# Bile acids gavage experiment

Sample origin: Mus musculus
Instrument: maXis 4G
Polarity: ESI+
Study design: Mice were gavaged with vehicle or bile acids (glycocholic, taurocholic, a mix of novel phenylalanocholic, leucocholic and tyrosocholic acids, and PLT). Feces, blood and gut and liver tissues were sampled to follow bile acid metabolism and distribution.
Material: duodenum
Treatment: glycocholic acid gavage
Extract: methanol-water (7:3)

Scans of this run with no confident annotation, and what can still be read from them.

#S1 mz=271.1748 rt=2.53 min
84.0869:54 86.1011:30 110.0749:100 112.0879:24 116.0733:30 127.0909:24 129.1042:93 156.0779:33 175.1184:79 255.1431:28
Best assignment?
Best ion formula, uncertain: C12H23N4O3+. This scan alone may not settle the call. Much of the strong signal is not assigned to this ion.

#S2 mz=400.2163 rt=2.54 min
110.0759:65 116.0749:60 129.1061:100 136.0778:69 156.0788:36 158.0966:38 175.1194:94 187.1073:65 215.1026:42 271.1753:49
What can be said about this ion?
Mass differences fit C5H7NO3 to 271.1753. Small ions: 158.0966 C11H12N+.

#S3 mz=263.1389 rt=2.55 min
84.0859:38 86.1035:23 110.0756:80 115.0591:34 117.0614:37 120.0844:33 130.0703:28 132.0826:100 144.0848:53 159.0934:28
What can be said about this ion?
No annotation.

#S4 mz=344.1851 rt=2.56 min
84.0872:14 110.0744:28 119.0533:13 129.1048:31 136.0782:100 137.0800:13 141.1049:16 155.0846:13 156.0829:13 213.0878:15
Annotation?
Unknown.

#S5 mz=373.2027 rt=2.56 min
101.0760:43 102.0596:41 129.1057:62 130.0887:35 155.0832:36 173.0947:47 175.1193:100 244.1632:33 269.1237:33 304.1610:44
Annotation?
Mass differences fit C5H7NO3 to 244.1632.

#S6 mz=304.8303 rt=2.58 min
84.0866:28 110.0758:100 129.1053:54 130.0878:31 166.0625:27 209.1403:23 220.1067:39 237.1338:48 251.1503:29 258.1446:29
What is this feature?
Not annotated.

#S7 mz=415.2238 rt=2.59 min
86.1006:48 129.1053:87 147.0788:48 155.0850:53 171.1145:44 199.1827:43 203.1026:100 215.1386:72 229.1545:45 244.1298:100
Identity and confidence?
Small ions: 155.0850 C12H11+.

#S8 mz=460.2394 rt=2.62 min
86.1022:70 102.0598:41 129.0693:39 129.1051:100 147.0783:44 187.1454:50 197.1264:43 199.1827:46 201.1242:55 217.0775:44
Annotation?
Best ion formula, uncertain: C19H34N5O8+. This scan alone may not settle the call.
Structure candidates for C19H33N5O8 [M+H]+, most likely first: CC(C)CC(NC(=O)C(CC(=O)O)NC(=O)C(CC(N)=O)NC(=O)C(N)C(C)C)C(=O)O (14%) | CCC(C)C(NC(=O)C(CC(=O)O)NC(=O)C(CC(N)=O)NC(=O)C(N)C(C)C)C(=O)O (in silico) (3%) | none of these (83%)
Fragment ions: 201.1242: C9H17N2O3+ | 197.1264: C8H15N5O+• | 147.0783: C8H9N3+• | 129.0693: C10H9+

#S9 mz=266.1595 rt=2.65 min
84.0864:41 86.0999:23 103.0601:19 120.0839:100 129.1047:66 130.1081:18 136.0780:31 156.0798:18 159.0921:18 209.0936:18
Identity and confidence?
No annotation.

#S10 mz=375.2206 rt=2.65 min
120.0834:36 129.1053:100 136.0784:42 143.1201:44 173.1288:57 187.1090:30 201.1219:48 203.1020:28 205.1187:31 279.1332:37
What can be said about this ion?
Small ions: 173.1288 C8H17N2O2+.

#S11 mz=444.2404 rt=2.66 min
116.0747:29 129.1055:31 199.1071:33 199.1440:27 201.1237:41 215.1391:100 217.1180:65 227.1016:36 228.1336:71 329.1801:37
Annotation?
Unknown.

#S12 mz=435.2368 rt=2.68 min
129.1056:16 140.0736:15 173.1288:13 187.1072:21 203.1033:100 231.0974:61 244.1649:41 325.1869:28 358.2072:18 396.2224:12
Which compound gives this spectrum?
Likely magnesium adduct ion: MgC15H38N3O8Na+.

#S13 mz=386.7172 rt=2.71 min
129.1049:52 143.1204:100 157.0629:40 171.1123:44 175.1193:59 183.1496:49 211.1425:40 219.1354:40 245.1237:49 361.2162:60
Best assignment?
Unknown.

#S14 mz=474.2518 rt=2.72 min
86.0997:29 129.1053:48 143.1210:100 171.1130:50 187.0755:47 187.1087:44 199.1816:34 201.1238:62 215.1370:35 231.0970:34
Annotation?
Small ions: 171.1130 C8H15N2O2+.

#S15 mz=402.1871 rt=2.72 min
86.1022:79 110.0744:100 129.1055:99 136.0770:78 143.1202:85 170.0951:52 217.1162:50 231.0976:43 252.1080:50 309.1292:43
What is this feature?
No confident match or formula.
